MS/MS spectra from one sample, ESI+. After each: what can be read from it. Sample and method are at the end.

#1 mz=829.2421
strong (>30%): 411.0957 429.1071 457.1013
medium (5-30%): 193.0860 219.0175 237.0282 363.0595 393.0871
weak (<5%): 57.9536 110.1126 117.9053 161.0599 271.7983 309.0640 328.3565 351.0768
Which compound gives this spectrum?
Best ion formula, uncertain: C36H45O22+. This scan alone may not settle the call. RT 3.5 min.

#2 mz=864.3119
strong (>30%): 177.0544 [C10H9O3+]
medium (5-30%): 323.1117 [C16H19O7+] 334.7488 485.1689 [C25H27NO9+•]
weak (<5%): 82.9251 86.0835 92.1294 133.8705 334.7136 398.1155 746.3987
Identity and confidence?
Best ion formula, uncertain: C37H54NO22+. Estimated probability 0.73. RT 3.6 min.

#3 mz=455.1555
strong (>30%): 147.0438 [C9H7O2+] 293.1015 [C15H17O6+]
weak (<5%): 83.0496 [C5H7O+] 111.0441 [C6H7O2+] 129.0546 165.0541 215.0947 334.6862 334.7216 334.7558 349.1111
Which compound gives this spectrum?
Best ion formula, uncertain: C21H27O11+. Estimated probability 0.86. RT 3.6 min.
Possible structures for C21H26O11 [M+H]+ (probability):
0.13 O=C(C=Cc1ccc(O)cc1)OC1C(O)C=CC(OC2OC(CO)C(O)C(O)C2O)C1O (in silico)
0.87 something else

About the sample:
Organism: Veronicastrum virginicum
Instrument: Orbitrap Fusion
Sample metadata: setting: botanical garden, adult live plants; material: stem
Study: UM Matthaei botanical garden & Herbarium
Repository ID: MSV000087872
